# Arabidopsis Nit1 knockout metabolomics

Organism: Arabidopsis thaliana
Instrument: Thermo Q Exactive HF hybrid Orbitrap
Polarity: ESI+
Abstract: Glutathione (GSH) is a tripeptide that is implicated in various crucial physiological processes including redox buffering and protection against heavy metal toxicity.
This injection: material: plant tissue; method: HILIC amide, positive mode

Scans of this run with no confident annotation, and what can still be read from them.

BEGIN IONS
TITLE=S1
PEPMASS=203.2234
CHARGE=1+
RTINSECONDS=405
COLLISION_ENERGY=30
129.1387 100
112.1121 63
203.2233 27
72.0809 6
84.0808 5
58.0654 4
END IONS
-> C10H27N4+; most likely C10H26N4 as [M+H]+. No structure assigned. Class: Organonitrogen compounds. (p = 0.99).
Peak formulas, by exact mass: m/z 58.0654 C3H8N+; m/z 72.0809 C4H10N+; m/z 84.0808 C5H10N+; m/z 129.1387 C7H17N2+ (C3H10N2 lost); m/z 203.2233 precursor
Structure candidates for C10H26N4 [M+H]+, most likely first: Spermine, NCCCNCCCCNCCCN 0.30; other 0.70

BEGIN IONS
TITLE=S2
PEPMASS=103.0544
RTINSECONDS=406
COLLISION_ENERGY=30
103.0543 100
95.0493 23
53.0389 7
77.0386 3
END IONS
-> Composition C8H7+; not identified further. May be an in-source fragment.

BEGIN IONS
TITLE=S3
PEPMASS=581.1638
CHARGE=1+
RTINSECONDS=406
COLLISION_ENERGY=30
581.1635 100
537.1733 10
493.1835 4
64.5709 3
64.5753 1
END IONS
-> C25H34KO13+; most likely C25H34O13 as [M+K]+. No structure assigned. Another ion of the same compound would help confirm this. (p = 0.92).
Peak formulas, by exact mass: m/z 493.1835 C23H34KO9+ (C2O4 lost); m/z 537.1733 C24H34KO11+ (CO2 lost); m/z 581.1635 precursor

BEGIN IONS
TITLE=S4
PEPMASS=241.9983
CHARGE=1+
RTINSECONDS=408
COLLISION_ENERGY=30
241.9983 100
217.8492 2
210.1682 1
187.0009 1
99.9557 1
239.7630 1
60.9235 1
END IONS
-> Reads as inorganic or metal-containing ion. (p = 0.65)

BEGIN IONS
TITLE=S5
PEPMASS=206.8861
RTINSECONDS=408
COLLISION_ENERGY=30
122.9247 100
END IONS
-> Reads as inorganic or metal-containing ion. This scan alone may not settle the call. (p = 0.78)

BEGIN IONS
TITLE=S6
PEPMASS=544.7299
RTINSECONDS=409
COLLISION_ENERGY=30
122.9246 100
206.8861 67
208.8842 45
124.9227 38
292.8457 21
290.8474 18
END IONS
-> Reads as inorganic or metal-containing ion. (p = 0.80)

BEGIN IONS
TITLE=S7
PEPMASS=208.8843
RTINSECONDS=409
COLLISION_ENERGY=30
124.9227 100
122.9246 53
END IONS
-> Reads as inorganic or metal-containing ion. (p = 0.80)

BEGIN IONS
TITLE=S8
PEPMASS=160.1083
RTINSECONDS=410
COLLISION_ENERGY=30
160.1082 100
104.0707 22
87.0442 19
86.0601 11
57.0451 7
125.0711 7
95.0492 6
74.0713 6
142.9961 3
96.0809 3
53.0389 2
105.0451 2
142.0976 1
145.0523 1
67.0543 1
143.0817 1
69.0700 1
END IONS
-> [M+H]+ of C6H13N3O2, probably 4-[(N'-methylcarbamimidoyl)amino]butanoic acid, CN=C(N)NCCCC(=O)O. Class: Carboxylic acids and derivatives. (p = 0.74).
Peak formulas, by exact mass: m/z 53.0389 C4H5+; m/z 57.0451 C2H5N2+; m/z 86.0601 C4H8NO+ (C2H6N2O lost); m/z 87.0442 C4H7O2+ (C2H7N3 lost); m/z 104.0707 C4H10NO2+ (C2H4N2 lost); m/z 125.0711 C6H9N2O+ (H2O + NH3 lost); m/z 142.0976 C6H12N3O+ (H2O lost); m/z 160.1082 precursor
Structure candidates for C6H13N3O2 [M+H]+, most likely first: 4-[(N'-methylcarbamimidoyl)amino]butanoic acid, CN=C(N)NCCCC(=O)O 0.74; other 0.26

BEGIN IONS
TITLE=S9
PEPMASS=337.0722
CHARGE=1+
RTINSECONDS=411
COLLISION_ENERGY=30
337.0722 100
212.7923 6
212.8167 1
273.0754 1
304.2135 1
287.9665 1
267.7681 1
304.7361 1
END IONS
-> Composition C11H22KO7S+; not identified further. Another ion of the same compound would help confirm this.

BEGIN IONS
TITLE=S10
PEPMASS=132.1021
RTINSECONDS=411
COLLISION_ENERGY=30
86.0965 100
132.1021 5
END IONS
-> C6H14NO2+; most likely C6H13NO2 as [M+H]+. No structure assigned. Class: Carboxylic acids and derivatives. This scan alone may not settle the call. (p = 0.75).
Peak formulas, by exact mass: m/z 86.0965 C5H12N+ (CH2O2 lost); m/z 132.1021 precursor
Structure candidates for C6H13NO2 [M+H]+, most likely first: Leucine, CC(C)CC(N)C(=O)O 0.25; Isoleucine, CCC(C)C(N)C(=O)O 0.04; other 0.71

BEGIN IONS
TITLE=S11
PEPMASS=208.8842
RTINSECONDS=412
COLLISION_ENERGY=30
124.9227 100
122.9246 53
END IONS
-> Reads as inorganic or metal-containing ion. This scan alone may not settle the call. (p = 0.78)

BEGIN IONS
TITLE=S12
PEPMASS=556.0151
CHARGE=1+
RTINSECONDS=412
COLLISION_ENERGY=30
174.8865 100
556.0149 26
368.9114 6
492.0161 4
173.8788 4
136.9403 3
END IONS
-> Reads as inorganic or metal-containing ion. (p = 0.80)

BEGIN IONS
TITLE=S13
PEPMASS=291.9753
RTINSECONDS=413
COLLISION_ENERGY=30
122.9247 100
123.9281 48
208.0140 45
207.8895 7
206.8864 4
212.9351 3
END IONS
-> Reads as inorganic or metal-containing ion. (p = 0.80) The spectrum may be mixed.

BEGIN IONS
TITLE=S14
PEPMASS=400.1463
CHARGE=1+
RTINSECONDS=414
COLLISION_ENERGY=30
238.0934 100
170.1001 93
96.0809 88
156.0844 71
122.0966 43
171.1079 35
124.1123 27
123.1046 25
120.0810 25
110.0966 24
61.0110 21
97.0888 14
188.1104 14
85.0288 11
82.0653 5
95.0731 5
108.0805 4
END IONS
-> C15H30NO7S2+; most likely C15H29NO7S2 as [M+H]+. No structure assigned. (p = 0.79).
Peak formulas, by exact mass: m/z 61.0110 C2H5S+; m/z 82.0653 C5H8N+; m/z 85.0288 C4H5O2+; m/z 96.0809 C6H10N+; m/z 108.0805 C7H10N+; m/z 110.0966 C7H12N+; m/z 120.0810 C8H10N+; m/z 122.0966 C8H12N+; m/z 124.1123 C8H14N+; m/z 156.0844 C8H14NS+; m/z 170.1001 C9H16NS+; m/z 188.1104 C9H18NOS+; m/z 238.0934 C9H20NO2S2+
Structure candidates for C15H29NO7S2 [M+H]+, most likely first: C[S+]([O-])CCCCCCCC(=NO)SC1OC(CO)C(O)C(O)C1O (in silico) 0.14; other 0.86

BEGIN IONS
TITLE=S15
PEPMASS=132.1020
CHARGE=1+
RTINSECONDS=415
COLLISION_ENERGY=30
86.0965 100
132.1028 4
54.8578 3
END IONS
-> C6H14NO2+; most likely C6H13NO2 as [M+H]+. No structure assigned. Class: Carboxylic acids and derivatives. This scan alone may not settle the call. (p = 0.73).
Peak formulas, by exact mass: m/z 86.0965 C5H12N+ (CH2O2 lost); m/z 132.1028 precursor
Structure candidates for C6H13NO2 [M+H]+, most likely first: Isoleucine, CCC(C)C(N)C(=O)O 0.27; Leucine, CC(C)CC(N)C(=O)O 0.05; other 0.68

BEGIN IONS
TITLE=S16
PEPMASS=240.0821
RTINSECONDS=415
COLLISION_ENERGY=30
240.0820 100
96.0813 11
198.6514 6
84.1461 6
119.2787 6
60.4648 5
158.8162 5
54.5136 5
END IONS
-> Composition C10H19KNOS+; not identified further. Another ion of the same compound would help confirm this.

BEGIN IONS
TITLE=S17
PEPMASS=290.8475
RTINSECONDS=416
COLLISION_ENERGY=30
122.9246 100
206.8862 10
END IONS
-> Reads as inorganic or metal-containing ion. This scan alone may not settle the call. (p = 0.78)

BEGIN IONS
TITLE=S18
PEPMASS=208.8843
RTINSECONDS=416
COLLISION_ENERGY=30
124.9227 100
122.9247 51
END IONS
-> Reads as inorganic or metal-containing ion. This scan alone may not settle the call. (p = 0.78)

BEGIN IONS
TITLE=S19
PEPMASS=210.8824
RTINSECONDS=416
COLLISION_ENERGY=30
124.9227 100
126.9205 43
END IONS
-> Reads as inorganic or metal-containing ion. This scan alone may not settle the call. (p = 0.78)

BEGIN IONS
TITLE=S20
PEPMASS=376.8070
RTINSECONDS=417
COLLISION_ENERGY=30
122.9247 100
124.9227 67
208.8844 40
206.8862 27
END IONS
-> Reads as inorganic or metal-containing ion. (p = 0.80)

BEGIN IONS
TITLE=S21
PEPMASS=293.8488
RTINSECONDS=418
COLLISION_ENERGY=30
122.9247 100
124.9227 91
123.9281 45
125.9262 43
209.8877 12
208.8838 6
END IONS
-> Reads as inorganic or metal-containing ion. (p = 0.80)

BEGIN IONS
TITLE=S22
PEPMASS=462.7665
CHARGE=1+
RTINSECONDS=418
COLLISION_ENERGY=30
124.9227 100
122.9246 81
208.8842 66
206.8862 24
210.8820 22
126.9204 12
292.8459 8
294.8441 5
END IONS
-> Reads as inorganic or metal-containing ion. (p = 0.80)
